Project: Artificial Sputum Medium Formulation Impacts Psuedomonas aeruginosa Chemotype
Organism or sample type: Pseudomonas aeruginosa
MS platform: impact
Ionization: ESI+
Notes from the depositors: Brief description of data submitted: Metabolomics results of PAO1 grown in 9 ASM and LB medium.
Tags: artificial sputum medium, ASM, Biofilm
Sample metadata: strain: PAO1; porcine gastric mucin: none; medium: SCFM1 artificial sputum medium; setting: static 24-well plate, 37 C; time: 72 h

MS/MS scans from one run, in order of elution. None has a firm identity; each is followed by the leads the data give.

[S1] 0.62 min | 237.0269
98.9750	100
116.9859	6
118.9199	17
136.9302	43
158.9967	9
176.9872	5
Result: Likely inorganic or metal-containing ion. (p = 0.80)

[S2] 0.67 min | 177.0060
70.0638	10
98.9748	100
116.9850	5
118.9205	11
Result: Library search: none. Formula candidates: C5H6ClN2O3+ (37% of fragment height).

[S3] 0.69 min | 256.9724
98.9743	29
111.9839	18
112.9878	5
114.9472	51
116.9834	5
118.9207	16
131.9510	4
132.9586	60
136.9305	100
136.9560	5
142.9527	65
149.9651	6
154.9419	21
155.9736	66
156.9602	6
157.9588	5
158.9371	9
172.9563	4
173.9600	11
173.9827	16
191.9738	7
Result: Likely inorganic or metal-containing ion. (p = 0.80)

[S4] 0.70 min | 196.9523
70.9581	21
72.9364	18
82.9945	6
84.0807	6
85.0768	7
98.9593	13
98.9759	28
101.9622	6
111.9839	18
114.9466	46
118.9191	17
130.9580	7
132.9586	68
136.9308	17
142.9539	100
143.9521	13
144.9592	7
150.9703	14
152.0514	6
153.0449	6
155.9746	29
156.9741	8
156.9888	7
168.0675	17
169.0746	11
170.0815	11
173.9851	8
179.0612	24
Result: Likely inorganic or metal-containing ion. (p = 0.80)

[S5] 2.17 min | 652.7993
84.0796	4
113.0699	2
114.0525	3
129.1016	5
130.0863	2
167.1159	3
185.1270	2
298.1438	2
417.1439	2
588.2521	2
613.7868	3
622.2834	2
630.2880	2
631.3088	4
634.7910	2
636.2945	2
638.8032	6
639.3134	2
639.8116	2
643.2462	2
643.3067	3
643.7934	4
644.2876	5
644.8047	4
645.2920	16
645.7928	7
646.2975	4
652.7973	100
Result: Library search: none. No formula scored well. Neutral losses: H2O to 634.7910. Small ions: 130.0863 C6H12NO2+, 113.0699 C5H9N2O+, 84.0796 C5H10N+.

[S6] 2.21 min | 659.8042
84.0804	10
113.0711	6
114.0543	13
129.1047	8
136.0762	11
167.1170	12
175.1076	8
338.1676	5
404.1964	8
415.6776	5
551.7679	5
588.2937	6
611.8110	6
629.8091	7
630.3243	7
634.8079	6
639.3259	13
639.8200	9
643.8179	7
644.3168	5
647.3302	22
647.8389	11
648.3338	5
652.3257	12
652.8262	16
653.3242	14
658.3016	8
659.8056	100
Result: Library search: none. No formula scored well. Small ions: 136.0762 C8H10NO+, 114.0543 C5H8NO2+, 113.0711 C5H9N2O+, 84.0804 C5H10N+.

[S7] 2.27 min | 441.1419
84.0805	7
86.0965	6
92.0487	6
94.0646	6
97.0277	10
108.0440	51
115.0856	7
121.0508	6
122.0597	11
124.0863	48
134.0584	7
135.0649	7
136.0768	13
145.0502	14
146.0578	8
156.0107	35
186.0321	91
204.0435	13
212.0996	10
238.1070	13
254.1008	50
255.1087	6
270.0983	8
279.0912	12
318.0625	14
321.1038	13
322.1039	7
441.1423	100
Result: Likely Cc1cc(C)nc(NS(=O)(=O)c2ccc(NC3OC(CO)C(O)C(O)C3O)cc2)n1 (C18H24N4O7S, [M+H]+). Class: Benzene and substituted derivatives. (p = 0.75).
Possible structures for C18H24N4O7S [M+H]+ (probability): 0.75 Cc1cc(C)nc(NS(=O)(=O)c2ccc(NC3OC(CO)C(O)C(O)C3O)cc2)n1; 0.25 none of these
Fragment ions: 84.0805 = C5H10N+; 86.0965 = C5H12N+; 92.0487 = C6H6N+; 94.0646 = C6H8N+; 97.0277 = C5H5O2+; 108.0440 = C6H6NO+; 115.0856 = C5H11N2O+; 121.0508 = C5H5N4+; 122.0597 = C7H8NO+; 124.0863 = C6H10N3+ from *Nc1nc(C)cc(C)n1; 134.0584 = C8H8NO+; 145.0502 = C7H5N4+; 156.0107 = C6H6NO2S+; 238.1070 = C12H16NO4+; 254.1008 = C12H16NO5+ from *c1ccc(NC2OC(CO)C(O)C(O)C2O)cc1; 270.0983 = C9H20NO6S+; 318.0625 = C12H16NO7S+ from *S(=O)(=O)c1ccc(NC2OC(CO)C(O)C(O)C2O)cc1; 441.1423 = C18H25N4O7S+ (precursor)

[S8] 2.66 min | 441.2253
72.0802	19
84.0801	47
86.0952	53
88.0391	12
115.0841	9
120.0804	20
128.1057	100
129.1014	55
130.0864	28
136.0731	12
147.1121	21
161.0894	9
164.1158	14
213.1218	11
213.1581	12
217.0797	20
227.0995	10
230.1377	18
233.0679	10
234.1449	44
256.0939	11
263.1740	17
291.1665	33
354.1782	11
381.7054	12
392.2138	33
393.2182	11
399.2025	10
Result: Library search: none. No formula scored well. Small ions: 130.0864 C6H12NO2+, 120.0804 C8H10N+, 88.0391 C3H6NO2+, 86.0952 C5H12N+, 84.0801 C5H10N+, 72.0802 C4H10N+.

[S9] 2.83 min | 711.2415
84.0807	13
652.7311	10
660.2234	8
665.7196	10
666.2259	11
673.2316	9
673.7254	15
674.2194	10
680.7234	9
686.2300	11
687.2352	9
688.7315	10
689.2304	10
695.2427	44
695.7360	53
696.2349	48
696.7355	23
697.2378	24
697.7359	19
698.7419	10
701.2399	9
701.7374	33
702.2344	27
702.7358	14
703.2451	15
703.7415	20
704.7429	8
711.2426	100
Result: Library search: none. No formula scored well. Small ions: 84.0807 C5H10N+.

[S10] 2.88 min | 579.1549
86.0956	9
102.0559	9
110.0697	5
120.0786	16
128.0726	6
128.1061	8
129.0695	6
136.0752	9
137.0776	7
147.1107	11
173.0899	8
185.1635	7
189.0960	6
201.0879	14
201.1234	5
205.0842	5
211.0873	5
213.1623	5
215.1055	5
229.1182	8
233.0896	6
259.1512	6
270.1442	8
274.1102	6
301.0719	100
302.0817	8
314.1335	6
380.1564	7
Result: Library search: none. No formula scored well. Small ions: 129.0695 C10H9+, 86.0956 C5H12N+.

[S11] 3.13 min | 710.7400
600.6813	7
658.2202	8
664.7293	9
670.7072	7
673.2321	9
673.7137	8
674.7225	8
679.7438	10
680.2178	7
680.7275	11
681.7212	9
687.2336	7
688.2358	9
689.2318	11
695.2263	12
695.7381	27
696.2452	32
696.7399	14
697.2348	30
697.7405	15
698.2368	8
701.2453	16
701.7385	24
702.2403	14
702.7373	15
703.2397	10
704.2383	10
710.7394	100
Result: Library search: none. No formula scored well. Neutral losses: CH2O to 680.7275.

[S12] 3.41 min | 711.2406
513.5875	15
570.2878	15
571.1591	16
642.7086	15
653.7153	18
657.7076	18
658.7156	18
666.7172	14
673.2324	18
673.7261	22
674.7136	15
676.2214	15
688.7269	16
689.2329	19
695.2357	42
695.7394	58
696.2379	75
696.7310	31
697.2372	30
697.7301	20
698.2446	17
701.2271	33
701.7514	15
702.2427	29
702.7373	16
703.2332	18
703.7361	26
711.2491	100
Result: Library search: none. No formula scored well.

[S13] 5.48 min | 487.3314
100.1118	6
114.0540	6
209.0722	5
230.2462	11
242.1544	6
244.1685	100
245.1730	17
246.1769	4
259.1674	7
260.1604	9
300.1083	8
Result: The ion is C32H43N2O2+. This scan alone may not settle the call. (p = 0.92).
Fragment ions: 100.1118 = C6H14N+; 114.0540 = C5H8NO2+; 230.2462 = C14H32NO+; 242.1544 = C16H20NO+; 244.1685 = C16H22NO+; 259.1674 = C17H23O2+

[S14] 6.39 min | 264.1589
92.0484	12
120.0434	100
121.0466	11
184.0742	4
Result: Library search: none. Formula candidates: C15H22NO3+ (49% of fragment height). Assuming C15H22NO3+: assigned ions: 184.0742 C12H10NO+, 120.0434 C7H6NO+, 92.0484 C6H6N+.

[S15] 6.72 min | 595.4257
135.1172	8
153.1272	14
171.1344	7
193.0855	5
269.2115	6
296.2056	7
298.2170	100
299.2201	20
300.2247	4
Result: Ion formula probably C40H55N2O2+. (p = 0.81).
Fragment ions: 135.1172 = C10H15+; 153.1272 = C10H17O+; 298.2170 = C20H28NO+

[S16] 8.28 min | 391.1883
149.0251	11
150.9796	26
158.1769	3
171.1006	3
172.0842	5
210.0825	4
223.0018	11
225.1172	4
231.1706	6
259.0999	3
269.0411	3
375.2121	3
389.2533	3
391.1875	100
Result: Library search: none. Formula candidates: C17H31N2O6S+ (83% of fragment height).

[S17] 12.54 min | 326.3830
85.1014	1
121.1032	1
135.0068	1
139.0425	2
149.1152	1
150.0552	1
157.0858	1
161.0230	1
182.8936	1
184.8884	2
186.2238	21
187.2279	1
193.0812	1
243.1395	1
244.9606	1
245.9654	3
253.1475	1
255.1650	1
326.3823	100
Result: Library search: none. No formula scored well. Small ions: 85.1014 C6H13+.
